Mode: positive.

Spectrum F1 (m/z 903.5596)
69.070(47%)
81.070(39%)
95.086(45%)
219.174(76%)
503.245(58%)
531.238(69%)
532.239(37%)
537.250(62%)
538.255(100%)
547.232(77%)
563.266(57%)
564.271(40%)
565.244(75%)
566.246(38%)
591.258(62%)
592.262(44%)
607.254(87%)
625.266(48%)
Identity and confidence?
Low-mass fragments fit 95.086 C7H11+, 81.070 C6H9+. No confident formula. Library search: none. Retention time: 60.7 min.

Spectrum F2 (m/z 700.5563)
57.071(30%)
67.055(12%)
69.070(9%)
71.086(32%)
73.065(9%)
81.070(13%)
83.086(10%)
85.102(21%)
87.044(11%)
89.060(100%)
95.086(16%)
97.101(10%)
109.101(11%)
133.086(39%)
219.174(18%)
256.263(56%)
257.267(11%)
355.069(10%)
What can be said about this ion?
Ion formula probably C36H78NO11+. Likely class: Organooxygen compounds. Retention time: 60.7 min.
Assigned peaks: 57.071 C4H9+; 67.055 C5H7+; 69.070 C5H9+; 71.086 C5H11+; 73.065 C4H9O+; 81.070 C6H9+; 83.086 C6H11+; 85.102 C6H13+; 87.044 C4H7O2+; 89.060 C4H9O2+; 95.086 C7H11+; 97.101 C7H13+; 109.101 C8H13+; 133.086 C6H13O3+; 219.174 C15H23O+; 256.263 C16H34NO+

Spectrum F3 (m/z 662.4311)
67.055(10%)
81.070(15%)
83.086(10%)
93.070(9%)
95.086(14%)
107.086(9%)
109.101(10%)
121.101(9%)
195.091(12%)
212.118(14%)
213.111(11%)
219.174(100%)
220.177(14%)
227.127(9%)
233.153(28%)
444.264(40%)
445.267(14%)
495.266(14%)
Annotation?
Ion formula probably C30H64NO14+. The call may need more than this one scan. Retention time: 60.6 min.
Structure candidates for C30H60O14 [M+NH4]+, most likely first: C=CCOCCOCCOCCOCCOCCOCCOCCOCCOCCOCCOCCOCCOCCOC: 0.10; other: 0.90
Assigned peaks: 67.055 C5H7+; 81.070 C6H9+; 83.086 C6H11+; 93.070 C7H9+; 95.086 C7H11+; 107.086 C8H11+; 109.101 C8H13+; 121.101 C9H13+; 219.174 C15H23O+; 227.127 C12H19O4+; 233.153 C15H21O2+

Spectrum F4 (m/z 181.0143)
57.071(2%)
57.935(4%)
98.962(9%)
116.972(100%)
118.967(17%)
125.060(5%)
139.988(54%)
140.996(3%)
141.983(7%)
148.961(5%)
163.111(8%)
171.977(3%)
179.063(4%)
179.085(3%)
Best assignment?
Likely inorganic or metal-containing ion. Retention time: 60.8 min.

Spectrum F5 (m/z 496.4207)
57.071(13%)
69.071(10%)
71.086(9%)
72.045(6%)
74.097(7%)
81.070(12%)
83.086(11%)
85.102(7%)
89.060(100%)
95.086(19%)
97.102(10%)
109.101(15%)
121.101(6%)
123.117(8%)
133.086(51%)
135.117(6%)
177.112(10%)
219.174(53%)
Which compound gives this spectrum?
Ion formula probably C26H58NO7+. The call may need more than this one scan. Retention time: 60.8 min.
Structure candidates for C26H54O7 [M+NH4]+, most likely first: 3,6,9,12,15,18-Hexaoxadotriacontan-1-ol, CCCCCCCCCCCCCCOCCOCCOCCOCCOCCOCCO: 0.21; CCCCCCCCCCCCC(C)OCCOCCOCCOCCOCCOCCO (in silico): 0.04; other: 0.75
Assigned peaks: 57.071 C4H9+; 69.071 C5H9+; 71.086 C5H11+; 81.070 C6H9+; 83.086 C6H11+; 85.102 C6H13+; 95.086 C7H11+; 97.102 C7H13+; 109.101 C8H13+; 121.101 C9H13+; 123.117 C9H15+; 135.117 C10H15+; 219.174 C15H23O+

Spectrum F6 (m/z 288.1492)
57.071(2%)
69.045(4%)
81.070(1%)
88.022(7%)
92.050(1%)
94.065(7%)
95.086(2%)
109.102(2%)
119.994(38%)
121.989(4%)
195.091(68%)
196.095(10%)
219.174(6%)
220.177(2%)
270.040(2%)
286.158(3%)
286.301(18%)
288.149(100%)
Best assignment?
[M+H]+ of C19H17N3; a weak lead is Triphenylguanidine, c1ccc(N=C(Nc2ccccc2)Nc2ccccc2)cc1 or something close to it. Retention time: 60.8 min.
Structure candidates for C19H17N3 [M+H]+, most likely first: Triphenylguanidine, c1ccc(N=C(Nc2ccccc2)Nc2ccccc2)cc1: 0.47; C.I. Basic Red 9, N=C1C=CC(=C(c2ccc(N)cc2)c2ccc(N)cc2)C=C1: 0.03; other: 0.50
Assigned peaks: 69.045 C3H5N2+; 94.065 C6H8N+; 195.091 C13H11N2+ (C6H7N lost); 288.149 C19H18N3+ (precursor)

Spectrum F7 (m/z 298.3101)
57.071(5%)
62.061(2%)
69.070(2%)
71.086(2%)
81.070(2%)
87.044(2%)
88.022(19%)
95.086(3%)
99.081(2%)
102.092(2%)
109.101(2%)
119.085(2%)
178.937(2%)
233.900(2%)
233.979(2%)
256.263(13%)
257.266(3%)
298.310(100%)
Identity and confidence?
Ion C19H40NO+, likely [M+H]+ of C19H39NO; structure open. Retention time: 60.8 min.
Structure candidates for C19H39NO [M+H]+, most likely first: Hexadecanoic acid propylamide, CCCCCCCCCCCCCCCC(=O)NCCC: 0.14; Palmitoylisopropylamide, CCCCCCCCCCCCCCCC(=O)NC(C)C: 0.05; other: 0.81
Assigned peaks: 57.071 C4H9+; 62.061 C2H8NO+; 69.070 C5H9+; 71.086 C5H11+; 81.070 C6H9+; 95.086 C7H11+; 99.081 C6H11O+; 102.092 C5H12NO+; 109.101 C8H13+; 256.263 C16H34NO+ (C3H6 lost); 298.310 C19H40NO+ (precursor)

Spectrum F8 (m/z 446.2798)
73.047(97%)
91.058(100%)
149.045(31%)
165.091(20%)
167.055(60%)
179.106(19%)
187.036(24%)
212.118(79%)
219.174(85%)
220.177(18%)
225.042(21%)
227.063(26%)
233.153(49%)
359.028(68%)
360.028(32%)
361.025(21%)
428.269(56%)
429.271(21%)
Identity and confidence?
Precursor loses H2O to 428.269. Low-mass fragments fit 149.045 C5H9O5+. No confident formula. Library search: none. Retention time: 60.8 min.

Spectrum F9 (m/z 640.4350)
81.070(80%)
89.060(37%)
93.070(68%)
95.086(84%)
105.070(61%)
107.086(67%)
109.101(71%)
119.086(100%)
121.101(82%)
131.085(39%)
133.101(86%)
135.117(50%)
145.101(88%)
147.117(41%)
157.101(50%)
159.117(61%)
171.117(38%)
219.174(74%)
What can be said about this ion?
Ion formula probably C42H58NO4+. Retention time: 60.7 min.
Assigned peaks: 81.070 C6H9+; 93.070 C7H9+; 95.086 C7H11+; 105.070 C8H9+; 107.086 C8H11+; 109.101 C8H13+; 119.086 C9H11+; 121.101 C9H13+; 131.085 C10H11+; 133.101 C10H13+; 135.117 C10H15+; 145.101 C11H13+; 147.117 C11H15+; 157.101 C12H13+; 159.117 C12H15+; 171.117 C13H15+; 219.174 C15H23O+

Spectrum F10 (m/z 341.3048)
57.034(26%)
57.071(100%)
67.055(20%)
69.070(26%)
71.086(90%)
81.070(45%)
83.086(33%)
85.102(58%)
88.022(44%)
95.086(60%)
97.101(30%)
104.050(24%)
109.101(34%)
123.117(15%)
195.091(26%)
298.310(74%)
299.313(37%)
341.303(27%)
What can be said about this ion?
Probably MG 18:0, C21H42O4, as [M+H-H2O]+. Retention time: 60.6 min.
Assigned peaks: 57.034 C3H5O+; 57.071 C4H9+; 67.055 C5H7+; 69.070 C5H9+; 71.086 C5H11+; 81.070 C6H9+; 83.086 C6H11+; 85.102 C6H13+; 95.086 C7H11+; 97.101 C7H13+; 109.101 C8H13+; 123.117 C9H15+; 341.303 C21H41O3+ (precursor)

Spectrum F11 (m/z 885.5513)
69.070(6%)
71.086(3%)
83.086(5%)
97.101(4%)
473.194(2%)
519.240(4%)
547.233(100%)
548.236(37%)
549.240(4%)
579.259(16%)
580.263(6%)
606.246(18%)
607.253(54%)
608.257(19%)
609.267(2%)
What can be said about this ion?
Ion formula probably C55H73N4O6+. Retention time: 60.6 min.
Structure candidates for C55H72N4O6 [M+H]+, most likely first: Pheophytin-b, C=Cc1c(C)c2cc3nc(c4c5[nH]c(cc6nc(cc1[nH]2)C(C=O)=C6CC)c(C)c5C(=O)C4C(=O)OC)C(CCC(=O)OCC=C(C)CCCC(C)CCCC(C)CCCC(C)C)C3C: 0.34; other: 0.66
Assigned peaks: 69.070 C5H9+; 83.086 C6H11+; 547.233 C33H31N4O4+; 579.259 C34H35N4O5+; 606.246 C35H34N4O6+•

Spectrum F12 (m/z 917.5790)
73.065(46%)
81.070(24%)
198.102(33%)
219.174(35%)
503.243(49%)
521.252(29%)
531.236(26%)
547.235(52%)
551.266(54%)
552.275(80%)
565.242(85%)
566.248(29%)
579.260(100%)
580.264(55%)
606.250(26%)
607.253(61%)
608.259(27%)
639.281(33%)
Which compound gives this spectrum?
Low-mass fragments fit 81.070 C6H9+. No confident formula. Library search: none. Retention time: 60.8 min.

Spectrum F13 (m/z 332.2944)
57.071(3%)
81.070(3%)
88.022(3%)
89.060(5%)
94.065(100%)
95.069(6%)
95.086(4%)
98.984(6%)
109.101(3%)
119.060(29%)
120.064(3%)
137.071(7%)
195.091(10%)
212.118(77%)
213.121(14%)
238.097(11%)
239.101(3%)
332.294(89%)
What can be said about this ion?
[M+H]+ of C22H37NO; a weak lead is N-phenylhexadecanamide, CCCCCCCCCCCCCCCC(=O)Nc1ccccc1 or something close to it. Retention time: 60.7 min.

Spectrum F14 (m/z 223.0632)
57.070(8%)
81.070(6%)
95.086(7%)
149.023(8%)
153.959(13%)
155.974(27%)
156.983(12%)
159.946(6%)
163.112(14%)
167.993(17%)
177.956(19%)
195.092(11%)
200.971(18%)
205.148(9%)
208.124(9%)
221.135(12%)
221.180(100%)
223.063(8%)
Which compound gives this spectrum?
Low-mass fragments fit 95.086 C7H11+, 81.070 C6H9+. No confident formula. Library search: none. Retention time: 60.7 min.

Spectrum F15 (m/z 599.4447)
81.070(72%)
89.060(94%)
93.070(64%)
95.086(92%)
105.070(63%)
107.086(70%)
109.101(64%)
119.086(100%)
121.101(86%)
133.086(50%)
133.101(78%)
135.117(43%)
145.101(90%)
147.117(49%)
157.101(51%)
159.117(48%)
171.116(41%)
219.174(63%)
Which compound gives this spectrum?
Low-mass fragments fit 159.117 C12H15+, 157.101 C12H13+, 147.117 C11H15+, 145.101 C11H13+, 135.117 C10H15+, 133.101 C10H13+, 133.086 C6H13O3+, 121.101 C9H13+, 119.086 C9H11+, 109.101 C8H13+, 107.086 C8H11+, 105.070 C8H9+, 95.086 C7H11+, 93.070 C7H9+, 89.060 C4H9O2+, 81.070 C6H9+. No confident formula. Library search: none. Retention time: 60.8 min.

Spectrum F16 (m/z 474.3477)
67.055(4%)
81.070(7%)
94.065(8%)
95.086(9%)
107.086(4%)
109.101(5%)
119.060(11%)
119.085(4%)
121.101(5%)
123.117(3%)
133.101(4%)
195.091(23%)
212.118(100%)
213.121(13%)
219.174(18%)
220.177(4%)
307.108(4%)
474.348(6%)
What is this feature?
Low-mass fragments fit 121.101 C9H13+, 119.060 C7H7N2+, 109.101 C8H13+, 95.086 C7H11+, 94.065 C6H8N+, 81.070 C6H9+. Candidate ion formulas, none certain: C31H44N3O+ (score 0.30, explains 84%). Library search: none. Retention time: 60.8 min.

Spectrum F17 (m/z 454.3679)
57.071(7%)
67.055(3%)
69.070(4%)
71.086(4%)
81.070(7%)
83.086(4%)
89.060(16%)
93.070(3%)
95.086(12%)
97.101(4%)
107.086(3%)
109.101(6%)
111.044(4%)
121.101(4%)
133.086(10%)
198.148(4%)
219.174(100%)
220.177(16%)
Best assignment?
Ion formula probably C30H48NO2+. Retention time: 60.8 min.
Assigned peaks: 57.071 C4H9+; 81.070 C6H9+; 83.086 C6H11+; 95.086 C7H11+; 109.101 C8H13+; 219.174 C15H23O+

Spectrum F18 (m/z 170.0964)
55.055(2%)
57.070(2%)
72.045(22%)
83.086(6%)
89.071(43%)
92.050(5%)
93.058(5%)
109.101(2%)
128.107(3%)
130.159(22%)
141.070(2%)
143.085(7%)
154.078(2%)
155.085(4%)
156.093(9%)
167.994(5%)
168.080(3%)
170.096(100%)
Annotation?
Composition C12H12N+; not identified further. Retention time: 60.6 min.

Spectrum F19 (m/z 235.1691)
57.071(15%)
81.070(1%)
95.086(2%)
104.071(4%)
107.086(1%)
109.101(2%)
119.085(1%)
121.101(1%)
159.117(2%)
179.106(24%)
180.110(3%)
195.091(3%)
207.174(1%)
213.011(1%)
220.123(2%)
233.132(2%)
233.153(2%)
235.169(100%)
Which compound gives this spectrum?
Ion C15H23O2+, likely [M+H]+ of C15H22O2; structure open. Retention time: 60.6 min.
Structure candidates for C15H22O2 [M+H]+, most likely first: Petasol, C=C(C)C1CC2(C)C(=CC1=O)CCC(O)C2C: 0.39; 3,5-Ditert-butyl-4-hydroxybenzaldehyde, CC(C)(C)c1cc(C=O)cc(C(C)(C)C)c1O: 0.06; 3,5-Di-tert-butylsalicylaldehyde, CC(C)(C)c1cc(C=O)c(O)c(C(C)(C)C)c1: 0.04; other: 0.51
Assigned peaks: 57.071 C4H9+; 81.070 C6H9+; 95.086 C7H11+; 107.086 C8H11+; 109.101 C8H13+; 119.085 C9H11+; 121.101 C9H13+; 159.117 C12H15+ (C3H8O2 lost); 179.106 C11H15O2+ (C4H8 lost); 207.174 C14H23O+ (CO lost); 235.169 C15H23O2+ (precursor)

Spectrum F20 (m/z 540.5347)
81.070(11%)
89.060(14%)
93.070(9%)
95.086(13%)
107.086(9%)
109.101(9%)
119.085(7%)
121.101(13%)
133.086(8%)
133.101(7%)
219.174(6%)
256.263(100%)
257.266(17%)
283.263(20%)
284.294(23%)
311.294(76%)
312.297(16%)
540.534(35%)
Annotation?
Ion formula probably C34H70NO3+. Retention time: 60.7 min.

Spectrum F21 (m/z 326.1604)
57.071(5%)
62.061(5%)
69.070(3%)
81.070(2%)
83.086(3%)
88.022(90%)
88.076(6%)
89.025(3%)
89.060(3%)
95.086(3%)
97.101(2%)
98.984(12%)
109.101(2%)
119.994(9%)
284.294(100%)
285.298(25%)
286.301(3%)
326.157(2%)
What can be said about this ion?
Ion C17H28NOS2+, likely [M+H]+ of C17H27NOS2; structure open. Much of the strong signal is not assigned to this ion. Retention time: 60.8 min.

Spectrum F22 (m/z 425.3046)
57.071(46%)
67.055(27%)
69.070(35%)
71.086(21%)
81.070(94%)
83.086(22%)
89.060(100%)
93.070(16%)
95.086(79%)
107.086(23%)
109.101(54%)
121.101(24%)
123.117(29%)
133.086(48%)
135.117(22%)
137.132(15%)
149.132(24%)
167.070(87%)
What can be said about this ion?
Ion formula probably C28H41O3+. Retention time: 60.8 min.
Assigned peaks: 57.071 C4H9+; 67.055 C5H7+; 69.070 C5H9+; 71.086 C5H11+; 81.070 C6H9+; 83.086 C6H11+; 93.070 C7H9+; 95.086 C7H11+; 107.086 C8H11+; 109.101 C8H13+; 121.101 C9H13+; 123.117 C9H15+; 135.117 C10H15+; 137.132 C10H17+; 149.132 C11H17+; 167.070 C9H11O3+

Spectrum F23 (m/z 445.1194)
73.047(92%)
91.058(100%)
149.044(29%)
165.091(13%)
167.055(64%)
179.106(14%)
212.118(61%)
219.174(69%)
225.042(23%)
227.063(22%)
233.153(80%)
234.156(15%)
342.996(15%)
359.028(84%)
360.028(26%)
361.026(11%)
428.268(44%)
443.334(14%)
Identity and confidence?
Low-mass fragments fit 149.044 C5H9O5+. No confident formula. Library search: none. Retention time: 60.8 min.

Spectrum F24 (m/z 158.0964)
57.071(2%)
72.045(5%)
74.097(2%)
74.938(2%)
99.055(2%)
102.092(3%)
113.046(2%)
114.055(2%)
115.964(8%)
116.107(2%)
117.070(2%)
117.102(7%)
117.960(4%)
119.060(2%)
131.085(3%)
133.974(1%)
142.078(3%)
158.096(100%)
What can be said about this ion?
Ion formula probably C11H12N+. The call may need more than this one scan. Retention time: 60.8 min.

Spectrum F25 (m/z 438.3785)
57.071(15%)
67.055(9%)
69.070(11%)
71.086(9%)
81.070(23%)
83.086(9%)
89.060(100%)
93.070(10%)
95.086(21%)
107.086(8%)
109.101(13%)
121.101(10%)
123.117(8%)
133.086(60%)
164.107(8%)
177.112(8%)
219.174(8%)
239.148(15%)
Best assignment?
Low-mass fragments fit 164.107 C10H14NO+, 133.086 C6H13O3+, 123.117 C9H15+, 121.101 C9H13+, 109.101 C8H13+, 107.086 C8H11+, 95.086 C7H11+, 93.070 C7H9+, 89.060 C4H9O2+, 83.086 C6H11+, 81.070 C6H9+, 71.086 C5H11+, 69.070 C5H9+, 67.055 C5H7+. No confident formula. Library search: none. Retention time: 60.7 min.

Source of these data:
Source: Nelumbo nucifera
Instrument: Q Exactive
Study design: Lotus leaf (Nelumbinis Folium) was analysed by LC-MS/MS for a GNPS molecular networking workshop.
Sample metadata: material: leaf; method: Q Exactive
Title: Workshop molecular network
MassIVE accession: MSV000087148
